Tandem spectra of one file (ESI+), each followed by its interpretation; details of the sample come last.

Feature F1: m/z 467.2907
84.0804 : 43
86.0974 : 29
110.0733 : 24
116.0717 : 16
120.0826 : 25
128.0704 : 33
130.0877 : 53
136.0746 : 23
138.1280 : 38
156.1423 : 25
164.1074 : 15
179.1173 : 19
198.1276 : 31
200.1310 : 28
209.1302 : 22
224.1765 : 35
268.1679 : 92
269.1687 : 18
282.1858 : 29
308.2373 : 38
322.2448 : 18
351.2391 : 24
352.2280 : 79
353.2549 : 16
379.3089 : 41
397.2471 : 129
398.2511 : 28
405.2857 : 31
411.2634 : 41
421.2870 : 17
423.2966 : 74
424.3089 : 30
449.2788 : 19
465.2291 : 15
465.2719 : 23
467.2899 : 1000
Formula candidates: C28H39N2O4+ 0.76. If right, neutral C28H38N2O4, [M+H]+. Under C28H39N2O4+: peaks explained: 449.2788 C28H37N2O3+, 423.2966 C27H39N2O2+, 421.2870 C27H37N2O2+, 411.2634 C25H35N2O3+, 397.2471 C24H33N2O3+, 379.3089 C26H39N2+, 352.2280 C23H30NO2+, 308.2373 C22H30N+, 282.1858 C19H24NO+, 268.1679 C18H22NO+, 198.1276 C14H16N+, 179.1173 C10H15N2O+, 164.1074 C10H14NO+, 138.1280 C9H16N+, 136.0746 C8H10NO+, 130.0877 C6H12NO2+, 128.0704 C6H10NO2+, 120.0826 C8H10N+, 116.0717 C5H10NO2+, 86.0974 C5H12N+, 84.0804 C5H10N+. Losses from the precursor: H2O to 449.2788, CO2 to 423.2966, CH2O2 to 421.2870. RT 3.4 min.

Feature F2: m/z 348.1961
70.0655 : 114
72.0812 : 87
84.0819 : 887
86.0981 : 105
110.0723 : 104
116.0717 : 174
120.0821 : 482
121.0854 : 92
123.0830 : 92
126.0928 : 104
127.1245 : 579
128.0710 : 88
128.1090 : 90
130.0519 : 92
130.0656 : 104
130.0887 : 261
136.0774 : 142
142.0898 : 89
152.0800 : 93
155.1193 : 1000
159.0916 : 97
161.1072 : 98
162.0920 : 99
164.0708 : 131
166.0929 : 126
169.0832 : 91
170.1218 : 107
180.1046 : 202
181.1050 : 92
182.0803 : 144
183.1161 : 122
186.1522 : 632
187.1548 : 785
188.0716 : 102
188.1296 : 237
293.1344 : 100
Small ions: 127.1245 C7H15N2+, 116.0717 C5H10NO2+, 86.0981 C5H12N+, 84.0819 C5H10N+, 72.0812 C4H10N+, 70.0655 C4H8N+. Commonly read as 84.0819 (lysine or pipecolate immonium), though other structures fit. RT 3.5 min.

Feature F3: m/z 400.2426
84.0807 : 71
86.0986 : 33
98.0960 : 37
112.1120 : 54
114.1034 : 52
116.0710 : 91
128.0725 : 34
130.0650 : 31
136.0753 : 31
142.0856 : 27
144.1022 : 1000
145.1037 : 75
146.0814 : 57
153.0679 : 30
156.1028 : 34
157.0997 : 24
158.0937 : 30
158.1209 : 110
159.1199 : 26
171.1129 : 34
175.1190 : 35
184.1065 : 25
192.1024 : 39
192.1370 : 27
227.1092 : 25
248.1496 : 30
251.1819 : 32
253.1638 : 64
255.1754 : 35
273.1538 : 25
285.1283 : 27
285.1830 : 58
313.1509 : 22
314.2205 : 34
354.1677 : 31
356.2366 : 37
Small ions: 116.0710 C5H10NO2+, 112.1120 C7H14N+, 84.0807 C5H10N+. RT 3.2 min.

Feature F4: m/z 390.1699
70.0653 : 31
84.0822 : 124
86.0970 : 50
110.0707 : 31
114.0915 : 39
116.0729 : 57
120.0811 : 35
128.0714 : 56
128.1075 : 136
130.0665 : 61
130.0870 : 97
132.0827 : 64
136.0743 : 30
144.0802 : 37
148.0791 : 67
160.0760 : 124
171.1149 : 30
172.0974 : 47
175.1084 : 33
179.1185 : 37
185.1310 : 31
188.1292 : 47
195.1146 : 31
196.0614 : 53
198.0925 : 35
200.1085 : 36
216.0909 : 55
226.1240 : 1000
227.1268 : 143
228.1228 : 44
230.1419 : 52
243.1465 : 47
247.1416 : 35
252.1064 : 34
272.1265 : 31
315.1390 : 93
Formula candidates: C16H28N3O6S+ 0.10. Small ions: 84.0822 C5H10N+. RT 3.4 min.

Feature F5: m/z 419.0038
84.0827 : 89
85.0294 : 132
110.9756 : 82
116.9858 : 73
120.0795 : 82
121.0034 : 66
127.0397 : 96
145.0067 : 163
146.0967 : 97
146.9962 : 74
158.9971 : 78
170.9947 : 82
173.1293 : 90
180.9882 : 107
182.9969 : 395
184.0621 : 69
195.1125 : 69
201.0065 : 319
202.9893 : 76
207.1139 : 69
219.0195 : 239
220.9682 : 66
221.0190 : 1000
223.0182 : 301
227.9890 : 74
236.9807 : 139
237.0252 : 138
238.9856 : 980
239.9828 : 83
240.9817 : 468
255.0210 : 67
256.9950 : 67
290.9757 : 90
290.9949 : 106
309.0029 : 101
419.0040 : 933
[M+Na]+ of C12H19Cl3O8; probably Sucralose, OCC1OC(OC2(CCl)OC(CCl)C(O)C2O)C(O)C(O)C1Cl or a near isomer. Estimated probability 0.81. RT 3.1 min.
Ranked candidates for C12H19Cl3O8 [M+Na]+: Sucralose, OCC1OC(OC2(CCl)OC(CCl)C(O)C2O)C(O)C(O)C1Cl: 0.30; OC1C(CCl)OC(OC2(CCl)OC(CCl)C(O)C2O)C(O)C1O: 0.18; OCC1OC(CCl)(OC2OC(CCl)C(Cl)C(O)C2O)C(O)C1O: 0.12; OCC1(OC2OC(CCl)C(Cl)C(O)C2O)OC(CCl)C(O)C1O: 0.11; CC1(OC2OC(CO)C(Cl)C(O)C2O)OC(C(Cl)Cl)C(O)C1O: 0.08; something else: 0.21
Assigned peaks: 85.0294 C4H5O2+; 110.9756 C3H5Cl2+; 127.0397 C6H7O3+; 223.0182 C11H8ClO3+; 255.0210 C9H13Cl2O4+; 290.9949 C9H14Cl3O4+; 309.0029 C9H16Cl3O5+; 419.0040 C12H19Cl3NaO8+ (precursor)

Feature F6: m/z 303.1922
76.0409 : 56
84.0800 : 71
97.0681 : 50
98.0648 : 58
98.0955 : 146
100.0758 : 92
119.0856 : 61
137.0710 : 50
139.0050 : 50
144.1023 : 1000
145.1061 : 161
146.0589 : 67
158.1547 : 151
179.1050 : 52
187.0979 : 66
Ion C14H27N2O5+, likely [M+H]+ of C14H26N2O5; structure open. Likely class: Carboxylic acids and derivatives. A better scan would help confirm this. Estimated probability 0.91. RT 2.5 min.
Assigned peaks: 76.0409 C2H6NO2+; 84.0800 C5H10N+; 98.0955 C6H12N+; 100.0758 C5H10NO+; 119.0856 C9H11+; 137.0710 C7H9N2O+; 144.1023 C7H14NO2+; 146.0589 C9H8NO+; 158.1547 C9H20NO+; 179.1050 C11H15O2+; 187.0979 C9H15O4+

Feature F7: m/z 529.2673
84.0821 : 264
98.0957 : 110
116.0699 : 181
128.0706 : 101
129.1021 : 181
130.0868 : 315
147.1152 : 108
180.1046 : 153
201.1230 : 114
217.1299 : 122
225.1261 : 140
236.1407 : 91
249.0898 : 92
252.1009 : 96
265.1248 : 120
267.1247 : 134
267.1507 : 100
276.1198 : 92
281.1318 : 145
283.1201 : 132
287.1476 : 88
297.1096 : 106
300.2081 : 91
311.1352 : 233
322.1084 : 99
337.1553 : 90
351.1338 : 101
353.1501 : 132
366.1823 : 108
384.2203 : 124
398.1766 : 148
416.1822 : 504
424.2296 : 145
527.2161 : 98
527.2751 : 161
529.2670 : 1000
Small ions: 116.0699 C5H10NO2+, 98.0957 C6H12N+, 84.0821 C5H10N+. Commonly read as 84.0821 (lysine or pipecolate immonium), though other structures fit. RT 3.5 min.

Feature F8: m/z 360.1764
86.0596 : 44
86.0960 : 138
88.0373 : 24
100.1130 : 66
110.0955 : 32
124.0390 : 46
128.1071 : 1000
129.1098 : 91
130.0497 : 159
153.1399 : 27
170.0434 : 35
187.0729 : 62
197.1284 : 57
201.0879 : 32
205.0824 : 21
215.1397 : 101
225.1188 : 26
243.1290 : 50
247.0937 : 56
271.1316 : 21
Ion C15H26N3O7+, likely [M+H]+ of C15H25N3O7; structure open. A better scan would help confirm this. Estimated probability 0.89. RT 2.6 min.
Assigned peaks: 86.0596 C4H8NO+; 86.0960 C5H12N+; 100.1130 C6H14N+; 124.0390 C6H6NO2+; 128.1071 C7H14NO+; 130.0497 C5H8NO3+; 187.0729 C7H11N2O4+; 197.1284 C10H17N2O2+; 215.1397 C10H19N2O3+

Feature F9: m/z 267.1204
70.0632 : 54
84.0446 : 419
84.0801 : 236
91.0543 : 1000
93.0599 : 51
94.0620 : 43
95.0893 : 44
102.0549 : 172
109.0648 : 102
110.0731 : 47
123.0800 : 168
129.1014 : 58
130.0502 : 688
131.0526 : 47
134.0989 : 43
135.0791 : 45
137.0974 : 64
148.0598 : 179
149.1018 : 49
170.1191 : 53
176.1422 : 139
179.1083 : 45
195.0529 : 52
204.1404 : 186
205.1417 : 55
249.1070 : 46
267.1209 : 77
Small ions: 102.0549 C4H8NO2+, 84.0801 C5H10N+. Commonly read as 84.0801 (lysine or pipecolate immonium), though other structures fit. RT 3.2 min.

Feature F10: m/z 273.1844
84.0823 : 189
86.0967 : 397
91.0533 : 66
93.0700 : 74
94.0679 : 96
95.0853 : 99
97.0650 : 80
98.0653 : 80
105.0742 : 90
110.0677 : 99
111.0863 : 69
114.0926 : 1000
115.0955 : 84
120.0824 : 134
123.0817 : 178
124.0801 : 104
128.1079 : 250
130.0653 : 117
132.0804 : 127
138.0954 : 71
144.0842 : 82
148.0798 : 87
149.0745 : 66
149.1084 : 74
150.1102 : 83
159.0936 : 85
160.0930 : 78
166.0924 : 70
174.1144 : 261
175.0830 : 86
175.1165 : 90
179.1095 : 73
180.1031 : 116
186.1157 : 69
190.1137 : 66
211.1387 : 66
Ion formula probably C13H25N2O4+. A better scan would help confirm this. Estimated probability 0.56. RT 3.5 min.
Assigned peaks: 84.0823 C5H10N+; 86.0967 C5H12N+; 91.0533 C7H7+; 93.0700 C7H9+; 95.0853 C7H11+; 97.0650 C6H9O+; 114.0926 C6H12NO+; 120.0824 C8H10N+; 128.1079 C7H14NO+; 130.0653 C9H8N+; 132.0804 C9H10N+; 149.1084 C9H13N2+; 159.0936 C10H11N2+; 174.1144 C8H16NO3+; 180.1031 C10H14NO2+

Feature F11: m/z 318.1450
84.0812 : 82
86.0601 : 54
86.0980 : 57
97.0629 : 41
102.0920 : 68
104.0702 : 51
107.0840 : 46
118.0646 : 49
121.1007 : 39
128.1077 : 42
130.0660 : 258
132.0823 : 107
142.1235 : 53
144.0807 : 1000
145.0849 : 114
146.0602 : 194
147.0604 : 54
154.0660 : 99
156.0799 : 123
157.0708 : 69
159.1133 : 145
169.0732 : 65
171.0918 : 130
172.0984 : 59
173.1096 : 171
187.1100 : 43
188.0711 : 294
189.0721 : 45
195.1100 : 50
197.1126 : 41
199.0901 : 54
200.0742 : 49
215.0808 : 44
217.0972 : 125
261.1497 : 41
Ion formula probably C16H20N3O4+. Estimated probability 0.65. RT 2.5 min.
Assigned peaks: 84.0812 C5H10N+; 86.0601 C4H8NO+; 86.0980 C5H12N+; 102.0920 C5H12NO+; 104.0702 C4H10NO2+; 107.0840 C8H11+; 118.0646 C8H8N+; 128.1077 C7H14NO+; 130.0660 C9H8N+; 132.0823 C9H10N+; 142.1235 C8H16NO+; 144.0807 C10H10N+; 146.0602 C9H8NO+; 154.0660 C11H8N+; 156.0799 C11H10N+; 159.1133 C7H15N2O2+; 171.0918 C11H11N2+; 172.0984 C8H14NO3+; 188.0711 C11H10NO2+; 215.0808 C12H11N2O2+; 217.0972 C12H13N2O2+

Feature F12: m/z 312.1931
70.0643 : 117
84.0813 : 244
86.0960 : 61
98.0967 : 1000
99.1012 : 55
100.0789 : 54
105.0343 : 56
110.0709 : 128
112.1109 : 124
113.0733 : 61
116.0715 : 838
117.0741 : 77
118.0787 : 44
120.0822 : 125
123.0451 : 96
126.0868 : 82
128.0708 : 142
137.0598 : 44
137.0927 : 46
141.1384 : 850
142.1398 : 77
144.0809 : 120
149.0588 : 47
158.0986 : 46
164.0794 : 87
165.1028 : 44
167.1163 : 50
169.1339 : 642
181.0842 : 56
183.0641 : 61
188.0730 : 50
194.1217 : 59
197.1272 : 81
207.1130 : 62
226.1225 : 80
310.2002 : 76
Formula candidates: C15H26N3O4+ 0.32. Small ions: 141.1384 C8H17N2+, 116.0715 C5H10NO2+, 112.1109 C7H14N+, 98.0967 C6H12N+, 86.0960 C5H12N+, 84.0813 C5H10N+, 70.0643 C4H8N+. Commonly read as 84.0813 (lysine or pipecolate immonium), though other structures fit. RT 3.4 min.

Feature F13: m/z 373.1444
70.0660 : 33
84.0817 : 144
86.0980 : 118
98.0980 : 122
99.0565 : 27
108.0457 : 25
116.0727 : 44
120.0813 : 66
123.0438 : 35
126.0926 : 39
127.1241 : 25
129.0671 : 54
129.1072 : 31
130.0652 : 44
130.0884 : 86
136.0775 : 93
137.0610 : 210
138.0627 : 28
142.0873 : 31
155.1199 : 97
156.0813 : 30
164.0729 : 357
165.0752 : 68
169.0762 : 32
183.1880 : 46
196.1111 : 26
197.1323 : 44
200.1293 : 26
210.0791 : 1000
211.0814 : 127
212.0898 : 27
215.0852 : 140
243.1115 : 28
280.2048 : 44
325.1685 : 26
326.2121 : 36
Small ions: 98.0980 C6H12N+, 86.0980 C5H12N+, 84.0817 C5H10N+. RT 3.5 min.

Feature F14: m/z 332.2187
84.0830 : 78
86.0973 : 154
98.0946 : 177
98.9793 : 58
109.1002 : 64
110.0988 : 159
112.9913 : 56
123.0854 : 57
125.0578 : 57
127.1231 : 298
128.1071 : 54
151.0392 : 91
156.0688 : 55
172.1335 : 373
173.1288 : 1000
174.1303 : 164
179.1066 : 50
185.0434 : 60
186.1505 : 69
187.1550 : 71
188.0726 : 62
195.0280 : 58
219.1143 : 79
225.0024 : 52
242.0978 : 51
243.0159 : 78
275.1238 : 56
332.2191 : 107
Ion C15H30N3O5+, likely [M+H]+ of C15H29N3O5; structure open. A better scan would help confirm this. Estimated probability 0.89. RT 2.2 min.
Assigned peaks: 86.0973 C5H12N+; 98.0946 C6H12N+; 109.1002 C8H13+; 127.1231 C7H15N2+; 128.1071 C7H14NO+; 151.0392 C8H7O3+; 172.1335 C9H18NO2+; 173.1288 C8H17N2O2+; 179.1066 C11H15O2+; 186.1505 C10H20NO2+; 219.1143 C12H15N2O2+; 332.2191 C15H30N3O5+ (precursor)

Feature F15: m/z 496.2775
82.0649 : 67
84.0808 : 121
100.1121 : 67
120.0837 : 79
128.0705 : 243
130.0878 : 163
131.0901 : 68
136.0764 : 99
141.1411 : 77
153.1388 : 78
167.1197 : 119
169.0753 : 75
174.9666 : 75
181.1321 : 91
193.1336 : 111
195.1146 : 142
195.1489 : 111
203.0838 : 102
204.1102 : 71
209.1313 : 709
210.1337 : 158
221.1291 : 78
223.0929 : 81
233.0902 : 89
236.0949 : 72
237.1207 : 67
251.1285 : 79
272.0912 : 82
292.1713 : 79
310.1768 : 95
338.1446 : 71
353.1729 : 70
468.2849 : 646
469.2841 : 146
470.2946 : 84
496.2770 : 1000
Losses from the precursor: CO to 468.2849. Small ions: 167.1197 C9H15N2O+, 100.1121 C6H14N+, 84.0808 C5H10N+. Commonly read as 84.0808 (lysine or pipecolate immonium), though other structures fit. RT 3.3 min.

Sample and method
Source: Homo sapiens
Mass spectrometer: maXis
Method: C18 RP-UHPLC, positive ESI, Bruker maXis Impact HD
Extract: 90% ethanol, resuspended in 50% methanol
Material: feces (swab extract)
Dataset: feeding study
